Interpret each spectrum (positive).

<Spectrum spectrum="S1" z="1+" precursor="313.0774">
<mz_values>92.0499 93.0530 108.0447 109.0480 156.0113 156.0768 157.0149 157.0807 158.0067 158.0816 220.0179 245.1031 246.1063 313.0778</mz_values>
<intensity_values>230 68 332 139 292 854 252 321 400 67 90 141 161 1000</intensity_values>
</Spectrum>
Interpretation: Tentatively Sulfadimethoxine, COc1cc(NS(=O)(=O)c2ccc(N)cc2)nc(OC)n1 (C12H14N4O4S, [M+H]+). What was isolated is the M+2 isotope of that ion. tR 3.2 min.

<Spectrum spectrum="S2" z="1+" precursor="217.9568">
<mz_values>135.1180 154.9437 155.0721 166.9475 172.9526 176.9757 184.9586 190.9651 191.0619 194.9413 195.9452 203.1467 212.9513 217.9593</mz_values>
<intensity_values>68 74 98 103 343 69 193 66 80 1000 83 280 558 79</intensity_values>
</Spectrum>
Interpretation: Likely inorganic or metal-containing ion. tR 3.3 min.

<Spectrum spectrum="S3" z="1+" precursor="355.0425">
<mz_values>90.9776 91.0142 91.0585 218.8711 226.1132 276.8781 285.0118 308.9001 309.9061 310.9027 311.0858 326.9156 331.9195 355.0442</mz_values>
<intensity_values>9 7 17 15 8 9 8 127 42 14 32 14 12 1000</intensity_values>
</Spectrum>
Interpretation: Likely inorganic or metal-containing ion. tR 3.2 min.

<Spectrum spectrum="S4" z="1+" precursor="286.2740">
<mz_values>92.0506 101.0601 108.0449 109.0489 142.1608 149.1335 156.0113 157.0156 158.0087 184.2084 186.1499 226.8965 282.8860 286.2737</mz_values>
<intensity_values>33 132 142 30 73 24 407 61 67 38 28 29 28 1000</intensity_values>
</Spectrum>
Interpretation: Best ion formula, uncertain: C17H36NO2+. tR 3.4 min.

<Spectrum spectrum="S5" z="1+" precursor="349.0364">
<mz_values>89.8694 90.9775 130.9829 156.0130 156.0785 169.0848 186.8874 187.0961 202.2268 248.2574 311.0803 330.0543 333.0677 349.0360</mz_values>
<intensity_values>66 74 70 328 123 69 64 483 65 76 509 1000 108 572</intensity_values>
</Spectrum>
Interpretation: Composition C12H14KN4O4S+; not identified further. This ion alone may not settle the call. tR 3.2 min.

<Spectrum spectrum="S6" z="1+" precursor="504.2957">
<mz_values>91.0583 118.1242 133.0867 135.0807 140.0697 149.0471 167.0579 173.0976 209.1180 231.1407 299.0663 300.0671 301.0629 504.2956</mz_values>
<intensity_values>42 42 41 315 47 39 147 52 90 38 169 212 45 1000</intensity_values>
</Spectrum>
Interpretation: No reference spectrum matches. Formula: undetermined. Low-mass fragments fit 135.0807 C9H11O+, 133.0867 C6H13O3+. tR 3.4 min.

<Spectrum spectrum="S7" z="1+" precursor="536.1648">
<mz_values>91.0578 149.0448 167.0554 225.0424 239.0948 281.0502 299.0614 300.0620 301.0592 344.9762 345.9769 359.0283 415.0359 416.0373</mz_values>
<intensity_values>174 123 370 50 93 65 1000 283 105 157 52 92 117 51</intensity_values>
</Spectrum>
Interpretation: Likely siloxane background ion. tR 3.3 min.

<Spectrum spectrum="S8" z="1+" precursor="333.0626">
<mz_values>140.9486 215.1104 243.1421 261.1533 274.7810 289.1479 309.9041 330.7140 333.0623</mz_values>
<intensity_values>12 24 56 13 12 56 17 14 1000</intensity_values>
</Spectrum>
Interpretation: Composition C12H14N4NaO4S+; not identified further. This ion alone may not settle the call. tR 3.3 min.

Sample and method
MS platform: Q Exactive
Preparation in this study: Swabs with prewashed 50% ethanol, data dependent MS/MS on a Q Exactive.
Run type: pooled QC
Study: MS Group 4 Person 4.1 through 4.4
